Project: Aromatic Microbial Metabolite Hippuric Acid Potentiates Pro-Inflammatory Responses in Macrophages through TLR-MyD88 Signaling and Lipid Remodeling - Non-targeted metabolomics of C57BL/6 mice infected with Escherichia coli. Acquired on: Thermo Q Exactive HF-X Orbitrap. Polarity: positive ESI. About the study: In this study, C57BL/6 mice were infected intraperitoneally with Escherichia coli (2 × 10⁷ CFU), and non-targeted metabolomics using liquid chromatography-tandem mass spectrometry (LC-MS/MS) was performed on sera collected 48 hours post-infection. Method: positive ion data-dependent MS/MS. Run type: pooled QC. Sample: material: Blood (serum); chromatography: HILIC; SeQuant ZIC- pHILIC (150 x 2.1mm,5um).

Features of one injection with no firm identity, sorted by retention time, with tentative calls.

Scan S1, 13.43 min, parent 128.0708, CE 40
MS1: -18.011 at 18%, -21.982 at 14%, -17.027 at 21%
55.055  121 C4H7+ (C2H3NO2 lost); 75.968  73; 82.065  999 C5H8N+ (CH2O2 lost); 128.071  386 C6H10NO2+ precursor
ID: Likely formula C6H9NO2 ([M+H]+, ion C6H10NO2+). Class: Carboxylic acids and derivatives.
Chance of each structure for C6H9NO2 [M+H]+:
- 2,3,4,5-tetrahydropyridine-2-carboxylic acid, O=C(O)C1CCCC=N1, p=27%
- 4-Methylene-proline, C=C1CNC(C(=O)O)C1, p=13%
- 4-methyl-2,3-dihydro-1H-pyrrole-2-carboxylic acid, CC1=CNC(C(=O)O)C1, p=6%
- Baikiain, O=C(O)C1CC=CCN1, p=4%
- not listed, p=50%

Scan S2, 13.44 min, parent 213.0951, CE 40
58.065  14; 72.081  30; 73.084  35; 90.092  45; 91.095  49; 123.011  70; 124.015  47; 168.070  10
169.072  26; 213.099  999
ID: Small ions: 169.072 C6H9N4O2+, 90.092 C4H12NO+, 58.065 C3H8N+. The spectrum may be mixed.

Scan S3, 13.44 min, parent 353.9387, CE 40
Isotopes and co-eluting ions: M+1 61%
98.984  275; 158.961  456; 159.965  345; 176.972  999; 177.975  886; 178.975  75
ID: Likely inorganic or metal-containing ion.

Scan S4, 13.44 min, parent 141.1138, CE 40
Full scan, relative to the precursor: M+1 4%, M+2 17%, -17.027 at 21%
58.065  140 C3H8N+ (C3H5N3 lost); 85.076  448 C4H9N2+ (C2H4N2 lost); 98.072  139 C4H8N3+ (C2H5N lost); 112.087  835 C5H10N3+ (CH3N lost); 141.114  999 C6H13N4+ precursor
ID: [M+H]+ of C6H12N4; probably Methenamine, C1N2CN3CN1CN(C2)C3 or a near isomer. Class: Diazinanes.
Chance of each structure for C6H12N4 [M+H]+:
- Methenamine, C1N2CN3CN1CN(C2)C3, p=45%
- not listed, p=55%

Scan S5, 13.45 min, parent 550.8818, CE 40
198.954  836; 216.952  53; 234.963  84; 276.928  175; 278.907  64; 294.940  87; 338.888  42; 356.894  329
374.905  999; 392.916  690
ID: Likely inorganic or metal-containing ion. The spectrum may be mixed.

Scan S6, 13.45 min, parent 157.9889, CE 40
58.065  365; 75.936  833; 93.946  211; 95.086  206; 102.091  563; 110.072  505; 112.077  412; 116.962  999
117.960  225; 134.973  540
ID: Unassigned. The spectrum may be mixed.

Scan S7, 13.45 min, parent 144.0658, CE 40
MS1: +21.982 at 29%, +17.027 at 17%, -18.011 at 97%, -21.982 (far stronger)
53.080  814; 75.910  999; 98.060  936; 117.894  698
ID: Best ion formula, uncertain: C6H10NO3+. Some main peaks are unassigned, so the spectrum may be mixed.

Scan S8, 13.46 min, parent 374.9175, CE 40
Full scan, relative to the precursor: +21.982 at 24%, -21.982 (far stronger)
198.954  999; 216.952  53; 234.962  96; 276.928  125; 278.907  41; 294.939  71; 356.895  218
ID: Likely inorganic or metal-containing ion.
